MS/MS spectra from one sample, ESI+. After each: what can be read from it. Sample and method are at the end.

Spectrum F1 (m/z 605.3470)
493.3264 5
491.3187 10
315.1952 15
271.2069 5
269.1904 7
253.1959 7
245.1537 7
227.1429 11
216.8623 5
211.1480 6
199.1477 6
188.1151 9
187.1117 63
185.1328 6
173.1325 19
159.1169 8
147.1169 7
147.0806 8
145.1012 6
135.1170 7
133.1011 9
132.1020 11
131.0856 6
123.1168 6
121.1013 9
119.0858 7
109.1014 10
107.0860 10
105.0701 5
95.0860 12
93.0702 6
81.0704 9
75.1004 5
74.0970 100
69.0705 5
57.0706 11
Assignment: Small ions: 173.1325 C13H17+, 159.1169 C12H15+, 147.1169 C11H15+, 145.1012 C11H13+, 135.1170 C10H15+, 133.1011 C10H13+, 132.1020 C6H14NO2+, 131.0856 C10H11+, 123.1168 C9H15+, 121.1013 C9H13+, 119.0858 C9H11+, 109.1014 C8H13+, 107.0860 C8H11+, 95.0860 C7H11+, 93.0702 C7H9+, 81.0704 C6H9+, 74.0970 C4H12N+, 69.0705 C5H9+. Elutes at 9.8 min.

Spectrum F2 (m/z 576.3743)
277.1797 6 C17H25O3+
233.1385 4
231.1752 2
205.1429 4
187.1331 3
173.1540 4
173.1331 8 C13H17+
159.1380 5 C9H19O2+
145.1219 2
133.1016 3
133.0864 8 C6H13O3+
132.1020 2
131.0853 2
131.0707 3
121.1015 2
109.1017 3
105.0916 3
95.0859 2
87.0810 21 C5H11O+
75.1003 4
74.0971 100 C4H12N+
73.0655 5 C4H9O+
69.0705 10 C5H9+
57.0706 11 C4H9+
Assignment: Best ion formula, uncertain: C29H54NO10+. Elutes at 9.8 min.

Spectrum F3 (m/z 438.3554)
438.3552 67 precursor
240.1519 2
239.1488 21
195.1228 3
177.1120 7
151.0966 4 C6H15O4+
134.0892 4
133.0860 46
132.1020 64 C6H14NO2+
114.0917 4
109.1013 2
95.0858 3
90.0634 5
89.0602 100
88.0760 2
81.0706 2
74.0970 22 C4H12N+
71.0862 3
70.0658 2
57.0706 6 C4H9+
Assignment: [M+Na]+ of C24H49NO4; a weak lead is CCCCCCCCCCCCCCCCCC(=O)OCCN(CCO)CCO or something close to it. Class: Fatty Acyls. Another ion of the same compound would help confirm this. Elutes at 9.8 min.

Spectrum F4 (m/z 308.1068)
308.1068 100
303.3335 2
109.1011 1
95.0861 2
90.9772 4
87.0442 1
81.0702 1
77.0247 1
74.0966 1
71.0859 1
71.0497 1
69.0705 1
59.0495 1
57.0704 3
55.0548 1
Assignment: Small ions: 109.1011 C8H13+, 95.0861 C7H11+, 87.0442 C4H7O2+, 81.0702 C6H9+, 74.0966 C4H12N+, 71.0859 C5H11+, 71.0497 C4H7O+, 69.0705 C5H9+, 59.0495 C3H7O+, 57.0704 C4H9+. Elutes at 9.9 min.

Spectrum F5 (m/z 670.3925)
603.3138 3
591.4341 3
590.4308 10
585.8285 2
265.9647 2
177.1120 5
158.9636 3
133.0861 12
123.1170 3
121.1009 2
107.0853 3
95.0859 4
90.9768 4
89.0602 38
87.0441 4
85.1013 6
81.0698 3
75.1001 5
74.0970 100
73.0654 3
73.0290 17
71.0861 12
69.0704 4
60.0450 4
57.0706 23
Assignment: Small ions: 133.0861 C6H13O3+, 89.0602 C4H9O2+, 85.1013 C6H13+, 74.0970 C4H12N+, 73.0290 C3H5O2+, 71.0861 C5H11+. Tentative formulas, best first: C36H57NNaO9+ (score 0.20, explains 74%). Elutes at 9.9 min.

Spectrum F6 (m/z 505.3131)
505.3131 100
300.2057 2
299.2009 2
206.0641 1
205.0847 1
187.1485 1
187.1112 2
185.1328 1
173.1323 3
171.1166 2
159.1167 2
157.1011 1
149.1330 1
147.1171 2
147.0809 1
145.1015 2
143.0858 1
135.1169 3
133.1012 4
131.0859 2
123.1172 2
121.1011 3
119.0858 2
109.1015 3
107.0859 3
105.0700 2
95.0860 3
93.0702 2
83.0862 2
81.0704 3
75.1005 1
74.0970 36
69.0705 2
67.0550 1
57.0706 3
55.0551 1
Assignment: Small ions: 159.1167 C12H15+, 135.1169 C10H15+, 133.1012 C10H13+, 121.1011 C9H13+, 119.0858 C9H11+, 109.1015 C8H13+, 107.0859 C8H11+, 105.0700 C8H9+, 95.0860 C7H11+, 93.0702 C7H9+, 81.0704 C6H9+, 74.0970 C4H12N+, 69.0705 C5H9+. Elutes at 9.8 min.

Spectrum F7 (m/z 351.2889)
351.2887 55 precursor
334.2820 14
333.2790 59 C22H37O2+
229.1015 60
219.1161 17
216.0929 22
197.0598 100
169.0649 68
149.1323 12 C11H17+
135.1168 19 C10H15+
133.1010 17 C10H13+
129.0701 15 C10H9+
123.1171 12 C9H15+
121.1014 37 C9H13+
115.0544 15 C9H7+
111.0811 12 C7H11O+
109.1015 40 C8H13+
109.0652 32 C7H9O+
107.0858 34 C8H11+
105.0703 16 C8H9+
105.0339 71 C7H5O+
97.1018 18 C7H13+
97.0651 16 C6H9O+
95.0859 69 C7H11+
95.0495 24 C6H7O+
93.0704 34 C7H9+
91.0547 57 C7H7+
85.0653 18 C5H9O+
83.0861 31 C6H11+
81.0704 63 C6H9+
79.0549 24 C6H7+
69.0705 37 C5H9+
67.0549 48 C5H7+
57.0706 47 C4H9+
57.0342 22 C3H5O+
55.0550 25 C4H7+
Assignment: Best ion formula, uncertain: C22H39O3+. Elutes at 9.8 min.

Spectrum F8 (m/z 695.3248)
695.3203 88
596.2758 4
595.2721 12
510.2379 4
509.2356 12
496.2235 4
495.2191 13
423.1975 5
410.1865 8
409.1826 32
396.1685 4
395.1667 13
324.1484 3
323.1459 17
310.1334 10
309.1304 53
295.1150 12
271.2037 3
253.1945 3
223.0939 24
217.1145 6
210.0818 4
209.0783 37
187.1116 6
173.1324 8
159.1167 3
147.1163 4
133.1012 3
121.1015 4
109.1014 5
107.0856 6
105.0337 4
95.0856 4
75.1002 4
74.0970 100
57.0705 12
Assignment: Small ions: 173.1324 C13H17+, 107.0856 C8H11+, 74.0970 C4H12N+. Elutes at 9.8 min.

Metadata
Source given for the study: environmental samples
MS platform: Q Exactive HF
Preparation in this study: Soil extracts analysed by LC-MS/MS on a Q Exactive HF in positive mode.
Method: positive mode LC-MS/MS, Q Exactive HF
Setting: forest
Material: forest soil
Title: Tuebingen Forest Soil Meta-Metabolome
